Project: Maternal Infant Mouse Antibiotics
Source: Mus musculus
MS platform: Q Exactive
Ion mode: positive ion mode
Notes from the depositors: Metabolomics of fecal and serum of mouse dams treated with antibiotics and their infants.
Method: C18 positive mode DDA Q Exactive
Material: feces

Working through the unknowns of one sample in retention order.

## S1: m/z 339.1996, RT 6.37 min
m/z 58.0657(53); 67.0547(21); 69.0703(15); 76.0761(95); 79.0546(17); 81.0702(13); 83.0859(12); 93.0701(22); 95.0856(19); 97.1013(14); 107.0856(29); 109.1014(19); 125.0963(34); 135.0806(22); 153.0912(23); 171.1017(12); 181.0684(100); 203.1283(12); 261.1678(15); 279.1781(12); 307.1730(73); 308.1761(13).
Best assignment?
Neutral losses: CH4O to 307.1730, C2H4O2 to 279.1781. Low-mass fragments fit 171.1017 C9H15O3+, 153.0912 C9H13O2+, 135.0806 C9H11O+, 125.0963 C8H13O+, 109.1014 C8H13+, 107.0856 C8H11+, 97.1013 C7H13+, 95.0856 C7H11+, 93.0701 C7H9+, 83.0859 C6H11+, 81.0702 C6H9+, 79.0546 C6H7+, 76.0761 C3H10NO+, 69.0703 C5H9+, 67.0547 C5H7+.

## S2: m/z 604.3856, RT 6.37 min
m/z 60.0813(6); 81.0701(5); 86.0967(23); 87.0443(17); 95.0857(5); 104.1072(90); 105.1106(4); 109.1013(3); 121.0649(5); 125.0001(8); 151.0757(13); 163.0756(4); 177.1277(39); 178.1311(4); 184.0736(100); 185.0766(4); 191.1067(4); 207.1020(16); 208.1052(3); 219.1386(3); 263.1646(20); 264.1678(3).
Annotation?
Low-mass fragments fit 151.0757 C9H11O2+, 121.0649 C8H9O+, 104.1072 C5H14NO+, 87.0443 C4H7O2+, 86.0967 C5H12N+, 60.0813 C3H10N+. Often a marker: 104.1072 (choline); isomers are possible.

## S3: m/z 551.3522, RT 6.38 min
m/z 67.0547(4) (C5H7+); 69.0703(5) (C5H9+); 74.0604(31) (C3H8NO+); 76.0219(3); 81.0702(15) (C6H9+); 93.0701(5) (C7H9+); 95.0857(14) (C7H11+); 104.1072(5) (C5H14NO+); 107.0857(7) (C8H11+); 109.1014(12) (C8H13+); 116.0708(14) (C5H10NO2+); 119.0164(13) (C4H7O2S+); 121.1015(6); 123.1171(7) (C9H15+); 131.0705(5) (C6H11O3+); 135.1171(5) (C10H15+); 136.0430(100) (C4H10NO2S+); 137.0466(4); 144.0658(18) (C6H10NO3+); 149.1327(6) (C11H17+); 163.1483(4) (C12H19+); 184.0736(9).
Best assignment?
Tentative composition C30H51N2O5S+.

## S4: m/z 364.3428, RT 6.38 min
m/z 55.0548(6) (C4H7+); 57.0341(56) (C3H5O+); 57.0705(17) (C4H9+); 69.0703(26) (C5H9+); 71.0859(14) (C5H11+); 75.0444(100) (C3H7O2+); 76.0477(3); 81.0701(3); 83.0858(27) (C6H11+); 85.1015(8) (C6H13+); 89.0599(5); 91.0390(2); 91.8916(2); 93.0547(8) (C3H9O3+); 95.0857(3); 97.1014(41) (C7H13+); 98.1047(4); 111.1171(20) (C8H15+); 125.1328(7) (C9H17+); 139.1484(2); 151.0968(5) (C6H15O4+); 315.2898(8) (C19H39O3+ loss of CH7NO).
What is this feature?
Tentatively 1-O-(2R-methoxy-hexadecyl)-glycerol, CCCCCCCCCCCCCCC(COCC(O)CO)OC or a related isomer (C20H42O4, [M+NH4]+).
Ranked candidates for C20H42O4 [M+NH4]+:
1-O-(2R-methoxy-hexadecyl)-glycerol, CCCCCCCCCCCCCCC(COCC(O)CO)OC, p=52%
3-(1-methoxyhexadecoxy)propane-1,2-diol, CCCCCCCCCCCCCCCC(OC)OCC(O)CO, p=6%
not listed, p=42%

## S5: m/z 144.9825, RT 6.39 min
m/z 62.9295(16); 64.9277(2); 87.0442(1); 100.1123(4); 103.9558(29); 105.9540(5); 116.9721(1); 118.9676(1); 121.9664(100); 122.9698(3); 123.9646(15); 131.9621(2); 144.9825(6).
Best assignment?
Reads as inorganic or metal-containing ion.

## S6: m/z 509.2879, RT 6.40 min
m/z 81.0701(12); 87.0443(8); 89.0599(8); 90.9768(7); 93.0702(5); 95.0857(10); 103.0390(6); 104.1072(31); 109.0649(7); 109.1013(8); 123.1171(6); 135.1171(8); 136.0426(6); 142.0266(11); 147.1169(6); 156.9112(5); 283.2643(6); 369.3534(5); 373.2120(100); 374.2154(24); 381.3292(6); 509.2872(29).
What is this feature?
Composition C29H42NaO6+; not identified further. This ion alone may not settle the call.

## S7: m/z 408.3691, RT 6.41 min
m/z 57.0341(17) (C3H5O+); 57.0704(24) (C4H9+); 71.0860(21) (C5H11+); 72.0812(61); 75.0445(30) (C3H7O2+); 85.1015(15) (C6H13+); 89.0599(43); 95.0857(29) (C7H11+); 107.0855(22) (C8H11+); 109.1013(34) (C8H13+); 112.9999(22); 126.0915(14); 133.0861(25); 133.1014(15) (C10H13+); 135.1171(18) (C10H15+); 147.1171(19) (C11H15+); 151.0757(100); 169.0263(35); 189.0913(20); 191.1069(36); 195.1230(46) (C8H19O5+); 205.1227(15).
Annotation?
Composition C22H50NO5+; not identified further. Likely class: Organooxygen compounds. This scan alone may not settle the call.

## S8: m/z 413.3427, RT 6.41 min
m/z 57.0704(2); 69.0703(4) (C5H9+); 81.0701(3); 83.0858(3); 95.0856(3); 97.1013(3); 111.1170(2); 149.0963(100) (C10H13O+); 150.0997(10); 151.0756(25) (C9H11O2+); 152.0788(2); 165.0912(9) (C10H13O2+); 175.1120(9) (C12H15O+); 177.0912(4) (C11H13O2+); 179.1069(2); 189.1276(82) (C13H17O+); 190.1309(11); 191.1068(8) (C12H15O2+); 203.1433(6) (C14H19O+); 205.1226(8) (C13H17O2+); 219.1382(2); 413.3427(3) (C28H45O2+ (precursor)).
Which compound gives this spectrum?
Tentative composition C28H45O2+. This scan alone may not settle the call.
Ranked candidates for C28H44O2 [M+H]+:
CC(C)=CCCC(C)CCCC(C)=CCCC1(C)CCc2cc(O)c(C)c(C)c2O1, p=25%
CC(=CCCC1(C)CCc2c(C)c(O)cc(C)c2O1)CCC=C(C)CCCC(C)C, p=14%
C=CC(C(C)CCC=C(C)CCCC(C)C)C1(C)CCc2c(C)c(O)cc(C)c2O1, p=3%
not listed, p=58%

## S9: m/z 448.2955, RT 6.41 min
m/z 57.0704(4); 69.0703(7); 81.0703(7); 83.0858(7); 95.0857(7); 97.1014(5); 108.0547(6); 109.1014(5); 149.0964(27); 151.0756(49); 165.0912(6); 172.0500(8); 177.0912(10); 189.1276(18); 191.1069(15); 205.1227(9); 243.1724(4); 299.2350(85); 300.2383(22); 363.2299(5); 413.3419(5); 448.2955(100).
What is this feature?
Low-mass fragments fit 151.0756 C9H11O2+, 149.0964 C10H13O+, 109.1014 C8H13+, 97.1014 C7H13+, 95.0857 C7H11+, 83.0858 C6H11+, 81.0703 C6H9+, 69.0703 C5H9+, 57.0704 C4H9+.

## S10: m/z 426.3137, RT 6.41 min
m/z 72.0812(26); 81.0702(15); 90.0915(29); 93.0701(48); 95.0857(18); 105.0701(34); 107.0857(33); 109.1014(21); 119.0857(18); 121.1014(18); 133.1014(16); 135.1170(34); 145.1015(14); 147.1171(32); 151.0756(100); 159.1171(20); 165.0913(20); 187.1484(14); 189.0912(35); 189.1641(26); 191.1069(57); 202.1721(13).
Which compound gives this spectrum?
Formula candidates: C23H41FN3O3+ (score 0.82, explains 100%); C24H45NO3P+ (score 0.16, explains 100%). Top candidate: [M+H]+ of C23H40FN3O3. Under C23H41FN3O3+: assigned ions: 202.1721 C10H21FN3+, 191.1069 C12H15O2+, 189.1641 C14H21+, 189.0912 C12H13O2+, 187.1484 C14H19+, 165.0913 C10H13O2+, 159.1171 C12H15+, 151.0756 C9H11O2+, 147.1171 C11H15+, 145.1015 C11H13+, 135.1170 C10H15+, 133.1014 C10H13+, 119.0857 C9H11+, 109.1014 C8H13+, 107.0857 C8H11+, 105.0701 C8H9+, 95.0857 C7H11+, 93.0701 C7H9+, 90.0915 C4H12NO+, 81.0702 C6H9+, 72.0812 C4H10N+.

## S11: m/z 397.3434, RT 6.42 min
m/z 57.0705(3); 60.0450(3); 67.0547(2); 69.0704(2); 72.0811(3); 81.0702(3); 83.0858(2); 84.0810(2); 85.0651(2); 91.8919(2); 95.0856(4); 102.0915(100) (C5H12NO+); 103.0948(5); 109.1014(2); 121.1013(2); 134.0814(3); 138.0915(2); 173.1286(8) (C8H17N2O2+); 268.2639(14) (C17H34NO+); 269.2672(3); 296.2590(70) (C18H34NO2+); 297.2623(13).
Identity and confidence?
Tentative composition C23H45N2O3+. This ion alone may not settle the call.

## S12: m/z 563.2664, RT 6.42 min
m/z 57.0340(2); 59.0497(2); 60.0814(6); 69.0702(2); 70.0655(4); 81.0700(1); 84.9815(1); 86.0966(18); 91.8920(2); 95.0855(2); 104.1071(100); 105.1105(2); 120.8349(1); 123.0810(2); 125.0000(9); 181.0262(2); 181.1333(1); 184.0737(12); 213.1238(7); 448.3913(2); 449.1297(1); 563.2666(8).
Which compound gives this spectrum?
Low-mass fragments fit 104.1071 C5H14NO+, 86.0966 C5H12N+, 60.0814 C3H10N+. Often a marker: 104.1071 (choline); isomers are possible.

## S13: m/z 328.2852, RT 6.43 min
m/z 67.0546(18) (C5H7+); 69.0703(19) (C5H9+); 71.0859(11) (C5H11+); 81.0701(42) (C6H9+); 93.0700(15) (C7H9+); 95.0856(37) (C7H11+); 97.1013(9) (C7H13+); 99.0806(9) (C6H11O+); 107.0856(12) (C8H11+); 109.1013(18) (C8H13+); 121.1013(37); 123.1170(14) (C9H15+); 135.1170(9) (C10H15+); 139.1119(39) (C9H15O+); 147.1170(11) (C11H15+); 149.0963(9) (C10H13O+); 217.1438(17); 243.2110(9) (C18H27+ loss of CH11NO3); 261.2216(23) (C18H29O+ loss of CH9NO2); 279.2322(100) (C18H31O2+ loss of CH7NO); 280.2356(21); 311.2584(18) (C19H35O3+ loss of NH3).
Best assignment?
Ion C19H38NO3+, likely [M+NH4]+ of C19H34O3; structure open.

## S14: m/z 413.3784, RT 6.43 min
m/z 57.0704(1); 69.0703(2); 71.0859(1); 81.0701(2); 83.0858(2); 95.0857(2); 121.1013(2); 149.0964(100) (C10H13O+); 150.0677(2); 150.0997(10); 151.0756(10); 163.1121(1); 165.0913(2); 174.1043(1); 175.1120(9) (C12H15O+); 189.0914(2); 189.1276(83) (C13H17O+); 190.1309(10); 191.1069(4); 203.1434(6) (C14H19O+); 205.1227(2); 413.3782(3) (C29H49O+ (precursor)).
Which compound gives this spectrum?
Tentatively alpha-Tocopherol, Cc1c(C)c2c(c(C)c1O)CCC(C)(CCCC(C)CCCC(C)CCCC(C)C)O2 or a related isomer (C29H50O2, [M+H-H2O]+). Likely class: Prenol lipids.
Ranked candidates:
alpha-Tocopherol, Cc1c(C)c2c(c(C)c1O)CCC(C)(CCCC(C)CCCC(C)CCCC(C)C)O2 as [M+H-H2O]+, p=61%
2,5,7,8-tetramethyl-2-(4,8,12-trimethyltridecyl)chromene, Cc1cc(C)c2c(c1C)OC(C)(CCCC(C)CCCC(C)CCCC(C)C)C=C2 as [M+H]+ (in silico), p=4%
2-hexadecyl-2,5,7,8-tetramethyl-3,4-dihydrochromen-6-ol, CCCCCCCCCCCCCCCCC1(C)CCc2c(C)c(O)c(C)c(C)c2O1 as [M+H-H2O]+, p=3%
Cc1cc(C)c2c(c1C)OC(C)(CCCC(C)CCCC(C)CCCC(C)C)C(O)C2 as [M+H-H2O]+, p=3%
Cc1c(C)c2c(c(C)c1O)CC(C)(CCCC(C)CCCC(C)CCCC(C)C)OC2 as [M+H-H2O]+, p=3%
not listed, p=26%

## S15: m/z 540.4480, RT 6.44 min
m/z 57.0704(2); 67.0547(3); 71.0859(3); 81.0701(5) (C6H9+); 86.0966(3); 87.0443(3); 89.0599(100); 90.0632(4); 93.0700(3); 95.0857(4); 98.9843(4); 104.1071(21); 105.1106(4); 133.0862(61); 145.0863(21) (C7H13O3+); 146.0894(2); 155.0105(10); 177.1124(10); 184.0736(3); 281.0778(3); 283.1762(2); 327.2017(24) (C14H31O8+).
What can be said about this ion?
Composition C28H62NO8+; not identified further. Likely class: Organooxygen compounds. This scan alone may not settle the call.

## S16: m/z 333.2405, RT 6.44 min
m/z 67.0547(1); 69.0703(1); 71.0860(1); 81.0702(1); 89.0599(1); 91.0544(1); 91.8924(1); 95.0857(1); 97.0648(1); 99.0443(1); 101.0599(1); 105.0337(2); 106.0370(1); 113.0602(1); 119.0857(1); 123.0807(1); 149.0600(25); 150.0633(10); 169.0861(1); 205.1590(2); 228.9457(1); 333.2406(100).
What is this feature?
Tentative composition C19H34NaO3+. This ion alone may not settle the call.

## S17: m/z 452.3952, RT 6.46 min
m/z 57.0704(2); 71.0859(2); 81.0702(1); 85.1014(1); 86.0966(3); 87.0442(1); 89.0599(100); 90.0632(4); 107.0705(2); 120.0810(2); 133.0861(67); 134.0894(5); 151.0968(6) (C6H15O4+); 165.0912(3); 177.1123(8); 195.1229(4) (C8H19O5+); 239.1492(64) (C10H23O6+); 240.1527(7).
Annotation?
[M+NH4]+ of C24H50O6; probably CCCCCCCCCCCCCCOCCOCCOCCOCCOCCO or a near isomer. Likely class: Organooxygen compounds.
Ranked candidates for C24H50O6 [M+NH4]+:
CCCCCCCCCCCCCCOCCOCCOCCOCCOCCO, p=74%
not listed, p=26%

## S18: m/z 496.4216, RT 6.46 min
m/z 81.0702(10) (C6H9+); 89.0599(100); 93.0701(9) (C7H9+); 95.0857(11) (C7H11+); 107.0857(11) (C8H11+); 109.1013(14) (C8H13+); 119.0857(8) (C9H11+); 121.1014(8); 127.1120(9) (C8H15O+); 133.0862(59); 133.1013(8) (C10H13+); 135.1170(20) (C10H15+); 147.1171(7) (C11H15+); 153.1277(9) (C10H17O+); 177.1124(13); 184.0736(6); 187.0756(33); 189.1641(7) (C14H21+); 227.1070(6); 253.1227(8); 283.1755(46) (C12H27O7+); 284.1791(6).
What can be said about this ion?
Ion C26H58NO7+, likely [M+NH4]+ of C26H54O7; structure open. This scan alone may not settle the call.
Ranked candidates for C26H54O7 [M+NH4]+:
3,6,9,12,15,18-Hexaoxadotriacontan-1-ol, CCCCCCCCCCCCCCOCCOCCOCCOCCOCCOCCO, p=28%
CCCCCCCCCCCCC(C)OCCOCCOCCOCCOCCOCCO (in silico), p=5%
not listed, p=67%

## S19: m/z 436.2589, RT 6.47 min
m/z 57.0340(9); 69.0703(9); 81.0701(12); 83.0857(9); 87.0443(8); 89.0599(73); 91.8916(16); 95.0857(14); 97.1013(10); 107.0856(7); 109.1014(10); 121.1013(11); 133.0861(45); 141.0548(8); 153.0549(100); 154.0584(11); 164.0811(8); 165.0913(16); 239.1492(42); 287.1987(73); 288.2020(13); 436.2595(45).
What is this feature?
Low-mass fragments fit 165.0913 C10H13O2+, 153.0549 C8H9O3+, 141.0548 C7H9O3+, 133.0861 C6H13O3+, 109.1014 C8H13+, 107.0856 C8H11+, 97.1013 C7H13+, 95.0857 C7H11+, 89.0599 C4H9O2+, 87.0443 C4H7O2+, 83.0857 C6H11+, 81.0701 C6H9+, 69.0703 C5H9+, 57.0340 C3H5O+. Often a marker: 133.0861 (polyethylene glycol unit), 89.0599 (polyethylene glycol unit); isomers are possible.

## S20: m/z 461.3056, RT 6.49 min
m/z 69.0703(9) (C5H9+); 81.0702(16) (C6H9+); 93.0700(5) (C7H9+); 95.0857(15) (C7H11+); 97.1013(5) (C7H13+); 107.0857(8) (C8H11+); 109.1013(14) (C8H13+); 119.0858(7) (C9H11+); 123.1170(7) (C9H15+); 130.0501(6); 135.1170(8) (C10H15+); 149.0961(6) (C10H13O+); 149.1328(5) (C11H17+); 162.0222(29); 163.1121(5) (C11H15O+); 164.0835(18) (C10H12O2+•); 165.0913(100) (C10H13O2+); 166.0945(17); 187.0755(13) (C12H11O2+); 205.1226(12) (C13H17O2+); 426.3495(7); 444.3604(17).
Which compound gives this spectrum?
Ion C31H41O3+, likely [M+H]+ of C31H40O3; structure open. This scan alone may not settle the call.
Ranked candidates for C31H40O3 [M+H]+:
CC(=CCCC(C)=CCC1=C(C)C(=O)c2ccccc2C1=O)CCC=C(C)CCC1OC1(C)C, p=15%
omega-hydroxymenaquinone-4, CC(=CCCC(C)=CCCC(C)=CCCC(C)=CCC1=C(C)C(=O)c2ccccc2C1=O)CO, p=8%
not listed, p=77%

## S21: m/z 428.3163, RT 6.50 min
m/z 55.0548(3); 67.0546(7) (C5H7+); 69.0703(6) (C5H9+); 81.0702(12) (C6H9+); 83.0858(7) (C6H11+); 85.0287(16) (C4H5O2+); 93.0700(4) (C7H9+); 95.0857(12) (C7H11+); 107.0857(6) (C8H11+); 109.1015(6) (C8H13+); 120.0810(100) (C8H10N+); 121.0843(7); 121.1014(4); 123.1171(6) (C9H15+); 133.1014(4); 135.1169(4) (C10H15+); 149.1330(4); 151.0755(15) (C9H11O2+); 165.0911(10) (C10H13O2+); 166.0866(71) (C9H12NO2+); 167.0899(7); 191.1068(8) (C12H15O2+).
Best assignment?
Ion C27H42NO3+, likely [M+H]+ of C27H41NO3; structure open. Likely class: Carboxylic acids and derivatives.

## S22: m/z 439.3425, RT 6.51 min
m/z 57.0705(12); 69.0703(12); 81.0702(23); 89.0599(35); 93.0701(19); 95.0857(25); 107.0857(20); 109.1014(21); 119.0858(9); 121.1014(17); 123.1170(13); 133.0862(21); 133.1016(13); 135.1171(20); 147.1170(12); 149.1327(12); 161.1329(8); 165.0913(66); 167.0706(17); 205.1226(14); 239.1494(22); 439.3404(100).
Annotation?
Low-mass fragments fit 167.0706 C9H11O3+, 165.0913 C10H13O2+, 161.1329 C12H17+, 149.1327 C11H17+, 147.1170 C11H15+, 135.1171 C10H15+, 133.1016 C10H13+, 133.0862 C6H13O3+, 123.1170 C9H15+, 119.0858 C9H11+, 109.1014 C8H13+, 107.0857 C8H11+, 95.0857 C7H11+, 93.0701 C7H9+, 89.0599 C4H9O2+, 81.0702 C6H9+, 69.0703 C5H9+, 57.0705 C4H9+. Often a marker: 133.0862 (polyethylene glycol unit), 89.0599 (polyethylene glycol unit); isomers are possible.
